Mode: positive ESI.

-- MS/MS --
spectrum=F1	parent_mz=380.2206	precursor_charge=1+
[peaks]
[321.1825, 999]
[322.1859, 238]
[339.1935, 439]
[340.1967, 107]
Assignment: Tentative composition C22H31NNaO3+. This ion alone may not settle the call. Estimated probability 0.80. Eluted at 303 s.
Fragment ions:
  m/z 321.1825 C20H26NaO2+
  m/z 339.1935 C20H28NaO3+

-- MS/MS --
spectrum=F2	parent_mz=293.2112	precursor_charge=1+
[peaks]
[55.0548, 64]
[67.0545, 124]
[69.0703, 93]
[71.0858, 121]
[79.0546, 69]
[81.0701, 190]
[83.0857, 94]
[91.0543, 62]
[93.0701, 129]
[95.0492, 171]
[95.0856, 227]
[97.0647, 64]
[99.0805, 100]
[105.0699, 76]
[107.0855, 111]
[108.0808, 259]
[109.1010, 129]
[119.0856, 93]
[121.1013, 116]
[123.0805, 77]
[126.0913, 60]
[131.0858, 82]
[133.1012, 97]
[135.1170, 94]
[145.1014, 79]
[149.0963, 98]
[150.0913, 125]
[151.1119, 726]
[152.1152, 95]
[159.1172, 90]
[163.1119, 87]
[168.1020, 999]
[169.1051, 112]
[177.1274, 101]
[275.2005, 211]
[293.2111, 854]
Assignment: The ion is C18H29O3+. Estimated probability 1.00. Eluted at 305 s.
Fragment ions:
  m/z 55.0548 C4H7+
  m/z 67.0545 C5H7+
  m/z 69.0703 C5H9+
  m/z 71.0858 C5H11+
  m/z 79.0546 C6H7+
  m/z 81.0701 C6H9+
  m/z 83.0857 C6H11+
  m/z 91.0543 C7H7+
  m/z 93.0701 C7H9+
  m/z 95.0492 C6H7O+
  m/z 95.0856 C7H11+
  m/z 97.0647 C6H9O+
  m/z 99.0805 C6H11O+
  m/z 105.0699 C8H9+
  m/z 107.0855 C8H11+
  m/z 109.1010 C8H13+
  m/z 119.0856 C9H11+
  m/z 121.1013 C9H13+
  m/z 123.0805 C8H11O+
  m/z 131.0858 C10H11+
  m/z 133.1012 C10H13+
  m/z 135.1170 C10H15+
  m/z 145.1014 C11H13+
  m/z 149.0963 C10H13O+
  m/z 151.1119 C10H15O+
  m/z 159.1172 C12H15+
  m/z 163.1119 C11H15O+
  m/z 177.1274 C12H17O+
  m/z 275.2005 C18H27O2+
  m/z 293.2111 C18H29O3+ (precursor)

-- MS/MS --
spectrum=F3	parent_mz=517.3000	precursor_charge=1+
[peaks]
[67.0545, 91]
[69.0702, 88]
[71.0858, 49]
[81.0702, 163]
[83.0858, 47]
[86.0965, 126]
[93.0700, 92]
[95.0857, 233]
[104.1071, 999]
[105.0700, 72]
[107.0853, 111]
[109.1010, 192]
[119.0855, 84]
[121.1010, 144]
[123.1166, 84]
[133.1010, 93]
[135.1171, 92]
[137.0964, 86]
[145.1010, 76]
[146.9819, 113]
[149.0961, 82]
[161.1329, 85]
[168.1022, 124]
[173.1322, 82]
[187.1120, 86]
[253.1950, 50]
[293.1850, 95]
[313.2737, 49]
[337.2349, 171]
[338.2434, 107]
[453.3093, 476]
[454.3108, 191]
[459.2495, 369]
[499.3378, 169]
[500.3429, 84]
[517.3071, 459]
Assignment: Mass differences fit C6H12O6 to 337.2349. Low-mass fragments fit 173.1322 C13H17+, 161.1329 C12H17+, 145.1010 C11H13+, 135.1171 C10H15+, 133.1010 C10H13+, 123.1166 C9H15+, 121.1010 C9H13+, 119.0855 C9H11+, 109.1010 C8H13+, 107.0853 C8H11+, 105.0700 C8H9+, 104.1071 C5H14NO+, 95.0857 C7H11+, 93.0700 C7H9+, 86.0965 C5H12N+, 81.0702 C6H9+, 69.0702 C5H9+, 67.0545 C5H7+. Commonly read as 104.1071 (choline), though other structures fit. Eluted at 310 s.

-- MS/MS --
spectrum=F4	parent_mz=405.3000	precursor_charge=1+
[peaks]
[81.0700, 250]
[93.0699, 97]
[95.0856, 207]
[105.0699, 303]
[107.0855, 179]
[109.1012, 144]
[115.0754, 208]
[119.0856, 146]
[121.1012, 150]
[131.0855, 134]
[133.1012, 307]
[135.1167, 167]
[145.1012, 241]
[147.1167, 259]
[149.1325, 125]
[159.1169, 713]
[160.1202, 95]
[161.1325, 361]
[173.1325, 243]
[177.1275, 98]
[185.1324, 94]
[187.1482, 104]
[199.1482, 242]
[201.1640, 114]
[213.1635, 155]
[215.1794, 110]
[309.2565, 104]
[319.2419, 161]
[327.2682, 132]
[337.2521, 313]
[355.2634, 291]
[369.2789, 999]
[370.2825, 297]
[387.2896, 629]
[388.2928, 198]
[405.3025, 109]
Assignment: [M+H]+ of C25H40O4; probably COC(=O)CCC(C)C1CCC2C3CC(=O)C4CC(O)CCC4(C)C3CCC12C or a near isomer. Estimated probability 0.88. Eluted at 311 s.
Fragment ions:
  m/z 81.0700 C6H9+
  m/z 93.0699 C7H9+
  m/z 95.0856 C7H11+
  m/z 105.0699 C8H9+
  m/z 107.0855 C8H11+
  m/z 109.1012 C8H13+
  m/z 115.0754 C6H11O2+
  m/z 119.0856 C9H11+
  m/z 121.1012 C9H13+
  m/z 131.0855 C10H11+
  m/z 133.1012 C10H13+
  m/z 135.1167 C10H15+
  m/z 145.1012 C11H13+
  m/z 147.1167 C11H15+
  m/z 149.1325 C11H17+
  m/z 159.1169 C12H15+
  m/z 161.1325 C12H17+
  m/z 173.1325 C13H17+
  m/z 177.1275 C12H17O+
  m/z 185.1324 C14H17+
  m/z 187.1482 C14H19+
  m/z 199.1482 C15H19+
  m/z 201.1640 C15H21+
  m/z 213.1635 C16H21+
  m/z 215.1794 C16H23+
  m/z 309.2565 C23H33+
  m/z 319.2419 C24H31+
  m/z 327.2682 C23H35O+
  m/z 337.2521 C24H33O+
  m/z 355.2634 C24H35O2+
  m/z 369.2789 C25H37O2+
  m/z 387.2896 C25H39O3+
  m/z 405.3025 C25H41O4+ (precursor)
Ranked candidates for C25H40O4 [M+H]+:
  COC(=O)CCC(C)C1CCC2C3CC(=O)C4CC(O)CCC4(C)C3CCC12C (0.17)
  COC(=O)CCC(C)C1CCC2C3C(=O)CC4CC(O)CCC4(C)C3CCC12C (0.11)
  COC(=O)CCC(C)C1CCC2C3CCC4CC(O)CCC4(C)C34OC4CC12C (0.06)
  COC(=O)CCC(C)C1CCC2C3CCC4COC(=O)CCC4(C)C3CCC12C (0.03)
  COC(=O)CCC(C)C1CCC2C3CCC4CC(=O)CCC4(C)C3CC(O)C12C (0.03)
  something else (0.60)

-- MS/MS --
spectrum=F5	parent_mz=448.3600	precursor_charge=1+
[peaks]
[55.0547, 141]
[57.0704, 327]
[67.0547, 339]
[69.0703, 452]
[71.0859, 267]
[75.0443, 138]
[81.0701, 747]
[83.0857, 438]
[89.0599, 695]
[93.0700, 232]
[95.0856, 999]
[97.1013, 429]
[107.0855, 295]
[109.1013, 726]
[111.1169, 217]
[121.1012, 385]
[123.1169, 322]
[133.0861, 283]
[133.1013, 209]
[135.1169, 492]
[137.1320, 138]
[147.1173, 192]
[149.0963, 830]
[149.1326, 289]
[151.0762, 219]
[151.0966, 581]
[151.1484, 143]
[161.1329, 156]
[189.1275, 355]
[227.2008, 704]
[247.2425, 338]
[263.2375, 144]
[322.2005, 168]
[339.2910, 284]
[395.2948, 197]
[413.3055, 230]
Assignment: Tentatively Diglyceryl monooleate, CCCCCCCCC=CCCCCCCCC(=O)OCC(O)COCC(O)CO or a related isomer (C24H46O6, [M+NH4]+). Estimated probability 0.51. Eluted at 317 s.
Fragment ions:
  m/z 55.0547 C4H7+
  m/z 57.0704 C4H9+
  m/z 67.0547 C5H7+
  m/z 69.0703 C5H9+
  m/z 71.0859 C5H11+
  m/z 75.0443 C3H7O2+
  m/z 81.0701 C6H9+
  m/z 83.0857 C6H11+
  m/z 93.0700 C7H9+
  m/z 95.0856 C7H11+
  m/z 97.1013 C7H13+
  m/z 107.0855 C8H11+
  m/z 109.1013 C8H13+
  m/z 111.1169 C8H15+
  m/z 121.1012 C9H13+
  m/z 123.1169 C9H15+
  m/z 133.1013 C10H13+
  m/z 135.1169 C10H15+
  m/z 137.1320 C10H17+
  m/z 147.1173 C11H15+
  m/z 149.0963 C10H13O+
  m/z 149.1326 C11H17+
  m/z 151.0762 C9H11O2+
  m/z 151.0966 C6H15O4+
  m/z 151.1484 C11H19+
  m/z 161.1329 C12H17+
  m/z 189.1275 C13H17O+
  m/z 227.2008 C14H27O2+
  m/z 339.2910 C21H39O3+
Ranked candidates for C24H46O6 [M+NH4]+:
  Diglyceryl monooleate, CCCCCCCCC=CCCCCCCCC(=O)OCC(O)COCC(O)CO (0.28)
  [2-(2,3-dihydroxypropoxy)-3-hydroxypropyl] octadec-9-enoate, CCCCCCCCC=CCCCCCCCC(=O)OCC(CO)OCC(O)CO (0.09)
  CCCCCCCCC=CCCCCCCCC(=O)OC(CO)COCC(O)CO (0.06)
  something else (0.57)

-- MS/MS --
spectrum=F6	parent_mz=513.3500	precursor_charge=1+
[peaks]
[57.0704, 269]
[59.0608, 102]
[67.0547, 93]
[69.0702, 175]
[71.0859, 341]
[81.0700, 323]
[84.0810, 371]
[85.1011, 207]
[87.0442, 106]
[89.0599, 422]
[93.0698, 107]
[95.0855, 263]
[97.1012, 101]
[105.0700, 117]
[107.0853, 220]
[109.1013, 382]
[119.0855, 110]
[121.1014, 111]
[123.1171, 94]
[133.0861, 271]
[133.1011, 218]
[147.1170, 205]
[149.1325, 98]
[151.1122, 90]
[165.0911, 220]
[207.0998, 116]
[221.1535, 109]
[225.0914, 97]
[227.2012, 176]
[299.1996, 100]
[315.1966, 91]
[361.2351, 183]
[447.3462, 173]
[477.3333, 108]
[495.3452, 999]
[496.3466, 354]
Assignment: Low-mass fragments fit 151.1122 C10H15O+, 149.1325 C11H17+, 147.1170 C11H15+, 133.1011 C10H13+, 123.1171 C9H15+, 121.1014 C9H13+, 119.0855 C9H11+, 109.1013 C8H13+, 107.0853 C8H11+, 105.0700 C8H9+, 97.1012 C7H13+, 95.0855 C7H11+, 93.0698 C7H9+, 89.0599 C4H9O2+, 87.0442 C4H7O2+, 85.1011 C6H13+, 84.0810 C5H10N+, 81.0700 C6H9+, 71.0859 C5H11+, 69.0702 C5H9+, 67.0547 C5H7+, 59.0608 C2H7N2+, 57.0704 C4H9+. Commonly read as 89.0599 (polyethylene glycol unit), 84.0810 (lysine or pipecolate immonium), though other structures fit. Eluted at 317 s.

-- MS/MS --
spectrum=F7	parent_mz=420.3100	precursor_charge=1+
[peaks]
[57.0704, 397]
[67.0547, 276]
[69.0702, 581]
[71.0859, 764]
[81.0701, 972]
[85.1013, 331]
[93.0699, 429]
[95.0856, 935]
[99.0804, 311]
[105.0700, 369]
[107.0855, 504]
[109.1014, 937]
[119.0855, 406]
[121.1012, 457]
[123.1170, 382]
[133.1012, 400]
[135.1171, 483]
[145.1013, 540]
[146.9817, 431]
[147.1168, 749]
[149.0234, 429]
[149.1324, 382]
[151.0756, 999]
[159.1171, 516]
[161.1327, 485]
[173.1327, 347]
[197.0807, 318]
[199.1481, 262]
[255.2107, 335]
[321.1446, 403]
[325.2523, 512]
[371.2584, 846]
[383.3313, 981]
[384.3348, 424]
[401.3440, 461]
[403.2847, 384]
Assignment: Likely formula C25H38O4 ([M+NH4]+, ion C25H42NO4+). Likely class: Steroids and steroid derivatives. Estimated probability 0.85. Eluted at 318 s.
Fragment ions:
  m/z 57.0704 C4H9+
  m/z 67.0547 C5H7+
  m/z 69.0702 C5H9+
  m/z 71.0859 C5H11+
  m/z 81.0701 C6H9+
  m/z 85.1013 C6H13+
  m/z 93.0699 C7H9+
  m/z 95.0856 C7H11+
  m/z 99.0804 C6H11O+
  m/z 105.0700 C8H9+
  m/z 107.0855 C8H11+
  m/z 109.1014 C8H13+
  m/z 119.0855 C9H11+
  m/z 121.1012 C9H13+
  m/z 123.1170 C9H15+
  m/z 133.1012 C10H13+
  m/z 135.1171 C10H15+
  m/z 145.1013 C11H13+
  m/z 147.1168 C11H15+
  m/z 149.0234 C8H5O3+
  m/z 149.1324 C11H17+
  m/z 151.0756 C9H11O2+
  m/z 159.1171 C12H15+
  m/z 161.1327 C12H17+
  m/z 173.1327 C13H17+
  m/z 197.0807 C10H13O4+
  m/z 199.1481 C15H19+
  m/z 255.2107 C19H27+
  m/z 325.2523 C23H33O+
  m/z 371.2584 C24H35O3+
  m/z 403.2847 C25H39O4+

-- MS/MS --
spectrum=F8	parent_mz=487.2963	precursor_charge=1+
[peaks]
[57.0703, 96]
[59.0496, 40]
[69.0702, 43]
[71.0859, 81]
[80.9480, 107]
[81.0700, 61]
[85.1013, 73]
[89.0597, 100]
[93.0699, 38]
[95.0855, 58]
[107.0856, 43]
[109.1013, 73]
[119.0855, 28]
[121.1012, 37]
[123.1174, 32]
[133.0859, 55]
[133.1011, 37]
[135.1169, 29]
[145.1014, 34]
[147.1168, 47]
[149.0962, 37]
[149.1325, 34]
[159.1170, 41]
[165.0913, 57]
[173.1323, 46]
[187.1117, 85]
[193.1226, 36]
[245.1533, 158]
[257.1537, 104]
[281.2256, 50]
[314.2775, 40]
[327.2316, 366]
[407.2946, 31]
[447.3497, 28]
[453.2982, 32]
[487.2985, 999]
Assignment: Tentative composition C26H44N2NaO3S+. This ion alone may not settle the call. Estimated probability 0.74. Eluted at 323 s.
Fragment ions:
  m/z 57.0703 C4H9+
  m/z 59.0496 C3H7O+
  m/z 69.0702 C5H9+
  m/z 71.0859 C5H11+
  m/z 81.0700 C6H9+
  m/z 85.1013 C6H13+
  m/z 93.0699 C7H9+
  m/z 95.0855 C7H11+
  m/z 107.0856 C8H11+
  m/z 109.1013 C8H13+
  m/z 119.0855 C9H11+
  m/z 121.1012 C9H13+
  m/z 123.1174 C9H15+
  m/z 133.1011 C10H13+
  m/z 135.1169 C10H15+
  m/z 145.1014 C11H13+
  m/z 147.1168 C11H15+
  m/z 149.0962 C10H13O+
  m/z 149.1325 C11H17+
  m/z 159.1170 C12H15+
  m/z 165.0913 C10H13O2+
  m/z 173.1323 C13H17+
  m/z 187.1117 C13H15O+
  m/z 193.1226 C12H17O2+
  m/z 245.1533 C16H21O2+
  m/z 487.2985 C26H44N2NaO3S+ (precursor)

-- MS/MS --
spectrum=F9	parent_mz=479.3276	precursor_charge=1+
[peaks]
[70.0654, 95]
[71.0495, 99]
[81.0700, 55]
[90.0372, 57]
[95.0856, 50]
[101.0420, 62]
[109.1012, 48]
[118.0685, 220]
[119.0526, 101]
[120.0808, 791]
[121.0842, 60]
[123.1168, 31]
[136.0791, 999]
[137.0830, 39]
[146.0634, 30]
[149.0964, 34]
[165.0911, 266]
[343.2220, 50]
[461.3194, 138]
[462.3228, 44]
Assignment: Mass differences fit H2O to 461.3194. Low-mass fragments fit 120.0808 C8H10N+, 95.0856 C7H11+, 81.0700 C6H9+, 71.0495 C4H7O+, 70.0654 C4H8N+. Commonly read as 120.0808 (phenylalanine immonium), though other structures fit. Eluted at 327 s.

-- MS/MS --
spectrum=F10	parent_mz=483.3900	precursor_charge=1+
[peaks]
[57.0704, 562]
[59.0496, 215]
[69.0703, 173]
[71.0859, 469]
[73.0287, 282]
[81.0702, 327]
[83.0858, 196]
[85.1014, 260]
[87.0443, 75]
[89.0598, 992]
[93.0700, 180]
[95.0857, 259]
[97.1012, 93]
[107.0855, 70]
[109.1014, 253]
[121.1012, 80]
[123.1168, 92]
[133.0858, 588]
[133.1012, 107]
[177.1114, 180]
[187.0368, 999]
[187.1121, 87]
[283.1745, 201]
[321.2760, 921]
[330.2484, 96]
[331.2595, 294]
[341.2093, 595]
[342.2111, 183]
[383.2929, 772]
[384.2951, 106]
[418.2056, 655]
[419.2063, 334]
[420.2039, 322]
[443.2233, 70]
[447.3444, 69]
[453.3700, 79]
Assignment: Low-mass fragments fit 133.1012 C10H13+, 123.1168 C9H15+, 121.1012 C9H13+, 109.1014 C8H13+, 107.0855 C8H11+, 97.1012 C7H13+, 95.0857 C7H11+, 93.0700 C7H9+, 89.0598 C4H9O2+, 87.0443 C4H7O2+, 85.1014 C6H13+, 83.0858 C6H11+, 81.0702 C6H9+, 73.0287 C3H5O2+, 71.0859 C5H11+, 69.0703 C5H9+, 59.0496 C3H7O+, 57.0704 C4H9+. Commonly read as 89.0598 (polyethylene glycol unit), though other structures fit. Eluted at 340 s.

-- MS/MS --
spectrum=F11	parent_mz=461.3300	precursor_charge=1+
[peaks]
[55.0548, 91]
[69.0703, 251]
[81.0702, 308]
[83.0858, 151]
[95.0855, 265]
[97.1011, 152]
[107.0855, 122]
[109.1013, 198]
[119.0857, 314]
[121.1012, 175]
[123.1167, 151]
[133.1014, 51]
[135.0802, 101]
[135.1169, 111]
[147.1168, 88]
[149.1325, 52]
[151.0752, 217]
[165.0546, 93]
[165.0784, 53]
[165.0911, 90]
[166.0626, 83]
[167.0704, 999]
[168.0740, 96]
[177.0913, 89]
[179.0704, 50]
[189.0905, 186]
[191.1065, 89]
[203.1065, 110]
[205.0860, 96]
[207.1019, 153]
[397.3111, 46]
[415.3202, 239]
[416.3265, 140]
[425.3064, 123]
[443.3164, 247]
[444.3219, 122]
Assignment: Low-mass fragments fit 149.1325 C11H17+, 147.1168 C11H15+, 135.1169 C10H15+, 133.1014 C10H13+, 123.1167 C9H15+, 121.1012 C9H13+, 119.0857 C9H11+, 109.1013 C8H13+, 107.0855 C8H11+, 97.1011 C7H13+, 95.0855 C7H11+, 83.0858 C6H11+, 81.0702 C6H9+, 69.0703 C5H9+, 55.0548 C4H7+. Eluted at 360 s.

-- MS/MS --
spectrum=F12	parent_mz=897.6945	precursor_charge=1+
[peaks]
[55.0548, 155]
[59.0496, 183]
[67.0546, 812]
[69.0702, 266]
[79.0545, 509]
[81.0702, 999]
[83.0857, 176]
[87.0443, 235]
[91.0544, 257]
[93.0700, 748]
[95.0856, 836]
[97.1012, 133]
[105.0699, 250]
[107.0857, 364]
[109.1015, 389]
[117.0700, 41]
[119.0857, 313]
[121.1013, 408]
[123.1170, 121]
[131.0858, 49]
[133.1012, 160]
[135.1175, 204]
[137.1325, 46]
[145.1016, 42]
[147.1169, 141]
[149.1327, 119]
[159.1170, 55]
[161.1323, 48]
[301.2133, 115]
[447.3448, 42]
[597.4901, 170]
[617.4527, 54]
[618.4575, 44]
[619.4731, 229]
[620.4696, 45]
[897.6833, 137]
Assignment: Likely formula C57H94O6 ([M+Na]+, ion C57H94NaO6+). Likely class: Glycerolipids. Estimated probability 0.92. Eluted at 410 s.
Fragment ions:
  m/z 55.0548 C4H7+
  m/z 59.0496 C3H7O+
  m/z 67.0546 C5H7+
  m/z 69.0702 C5H9+
  m/z 79.0545 C6H7+
  m/z 81.0702 C6H9+
  m/z 83.0857 C6H11+
  m/z 87.0443 C4H7O2+
  m/z 91.0544 C7H7+
  m/z 93.0700 C7H9+
  m/z 95.0856 C7H11+
  m/z 97.1012 C7H13+
  m/z 105.0699 C8H9+
  m/z 107.0857 C8H11+
  m/z 109.1015 C8H13+
  m/z 117.0700 C9H9+
  m/z 119.0857 C9H11+
  m/z 121.1013 C9H13+
  m/z 123.1170 C9H15+
  m/z 131.0858 C10H11+
  m/z 133.1012 C10H13+
  m/z 135.1175 C10H15+
  m/z 137.1325 C10H17+
  m/z 145.1016 C11H13+
  m/z 147.1169 C11H15+
  m/z 149.1327 C11H17+
  m/z 159.1170 C12H15+
  m/z 161.1323 C12H17+
  m/z 301.2133 C18H30NaO2+
  m/z 597.4901 C39H65O4+
  m/z 617.4527 C39H62NaO4+

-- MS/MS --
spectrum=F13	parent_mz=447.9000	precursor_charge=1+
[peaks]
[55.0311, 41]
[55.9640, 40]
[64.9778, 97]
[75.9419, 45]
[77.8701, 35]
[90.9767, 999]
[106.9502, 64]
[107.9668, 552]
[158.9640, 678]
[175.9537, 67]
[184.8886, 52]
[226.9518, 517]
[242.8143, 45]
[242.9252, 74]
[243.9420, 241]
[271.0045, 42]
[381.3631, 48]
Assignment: Likely inorganic or metal-containing ion. Estimated probability 0.80. Eluted at 442 s.

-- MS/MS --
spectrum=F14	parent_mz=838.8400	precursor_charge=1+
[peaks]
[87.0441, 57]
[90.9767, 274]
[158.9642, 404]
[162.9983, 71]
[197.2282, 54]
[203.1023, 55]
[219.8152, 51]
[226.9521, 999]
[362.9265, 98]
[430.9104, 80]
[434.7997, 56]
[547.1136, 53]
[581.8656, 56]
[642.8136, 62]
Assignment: Probably not a sample metabolite as such: salt cluster ion, C12H8O20F6Na11+. A better scan would help confirm this. Estimated probability 0.88. Eluted at 448 s.

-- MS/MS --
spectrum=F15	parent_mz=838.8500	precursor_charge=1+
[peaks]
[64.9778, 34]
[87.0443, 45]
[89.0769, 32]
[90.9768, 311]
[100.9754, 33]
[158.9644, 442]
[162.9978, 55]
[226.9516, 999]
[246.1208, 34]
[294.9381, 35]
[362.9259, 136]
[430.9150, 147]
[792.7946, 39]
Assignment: Probably not a sample metabolite as such: salt cluster ion, C12H8O20F6Na11+. Estimated probability 0.89. Eluted at 459 s.

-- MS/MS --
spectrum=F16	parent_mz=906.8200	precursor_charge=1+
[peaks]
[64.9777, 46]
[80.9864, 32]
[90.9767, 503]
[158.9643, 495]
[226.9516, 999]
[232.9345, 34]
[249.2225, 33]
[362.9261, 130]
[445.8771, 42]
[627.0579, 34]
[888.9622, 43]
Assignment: Probably not a sample metabolite as such: salt cluster ion, C13H9O22F6Na12+. A better scan would help confirm this. Estimated probability 0.65. Eluted at 460 s.

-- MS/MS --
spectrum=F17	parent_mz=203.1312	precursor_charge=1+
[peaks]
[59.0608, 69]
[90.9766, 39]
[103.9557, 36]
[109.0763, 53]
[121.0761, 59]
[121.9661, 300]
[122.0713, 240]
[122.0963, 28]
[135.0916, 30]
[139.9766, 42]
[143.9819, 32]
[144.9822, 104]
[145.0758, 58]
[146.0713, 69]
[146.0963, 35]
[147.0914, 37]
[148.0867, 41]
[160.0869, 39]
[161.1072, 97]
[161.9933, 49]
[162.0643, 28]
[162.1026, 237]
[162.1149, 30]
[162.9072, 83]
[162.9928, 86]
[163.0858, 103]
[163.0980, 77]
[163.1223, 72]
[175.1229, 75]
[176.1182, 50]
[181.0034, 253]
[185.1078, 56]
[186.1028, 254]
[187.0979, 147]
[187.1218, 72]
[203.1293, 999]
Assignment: Low-mass fragments fit 146.0963 C10H12N+, 121.0761 C7H9N2+, 109.0763 C6H9N2+, 59.0608 C2H7N2+. Eluted at 461 s.

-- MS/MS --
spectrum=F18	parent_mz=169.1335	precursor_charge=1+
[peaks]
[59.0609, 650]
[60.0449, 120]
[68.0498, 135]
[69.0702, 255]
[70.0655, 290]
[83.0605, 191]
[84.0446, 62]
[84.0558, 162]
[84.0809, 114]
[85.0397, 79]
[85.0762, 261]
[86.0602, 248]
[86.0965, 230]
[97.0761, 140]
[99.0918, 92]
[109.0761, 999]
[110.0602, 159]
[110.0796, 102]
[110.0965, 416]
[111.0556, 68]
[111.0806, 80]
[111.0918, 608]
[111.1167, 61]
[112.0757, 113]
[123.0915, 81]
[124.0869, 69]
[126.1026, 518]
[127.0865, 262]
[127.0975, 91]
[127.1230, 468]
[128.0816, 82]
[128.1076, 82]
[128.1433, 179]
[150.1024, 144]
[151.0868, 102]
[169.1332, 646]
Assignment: Likely formula C9H16N2O ([M+H]+, ion C9H17N2O+). Estimated probability 0.82. Eluted at 461 s.
Fragment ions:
  m/z 59.0609 C2H7N2+
  m/z 60.0449 C2H6NO+
  m/z 68.0498 C4H6N+
  m/z 69.0702 C5H9+
  m/z 70.0655 C4H8N+
  m/z 83.0605 C4H7N2+
  m/z 84.0446 C4H6NO+
  m/z 84.0809 C5H10N+
  m/z 85.0397 C3H5N2O+
  m/z 85.0762 C4H9N2+
  m/z 86.0602 C4H8NO+
  m/z 86.0965 C5H12N+
  m/z 97.0761 C5H9N2+
  m/z 99.0918 C5H11N2+
  m/z 109.0761 C6H9N2+
  m/z 110.0602 C6H8NO+
  m/z 110.0965 C7H12N+
  m/z 111.0556 C5H7N2O+
  m/z 111.0806 C7H11O+
  m/z 111.0918 C6H11N2+
  m/z 111.1167 C8H15+
  m/z 112.0757 C6H10NO+
  m/z 123.0915 C7H11N2+
  m/z 127.0865 C6H11N2O+
  m/z 127.1230 C7H15N2+
  m/z 128.1076 C7H14NO+
  m/z 169.1332 C9H17N2O+ (precursor)

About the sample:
Sample origin: Rattus norvegicus
Mass spectrometer: Q Exactive
Study design: Fecal metabolomics of male Sprague Dawley rats fed a control diet or a prebiotic diet (galactooligosaccharides and polydextrose) over several weeks. Samples were collected at two research sites, alongside environmental and blank controls.
Material: feces
Data set: ONR RatStudy
Repository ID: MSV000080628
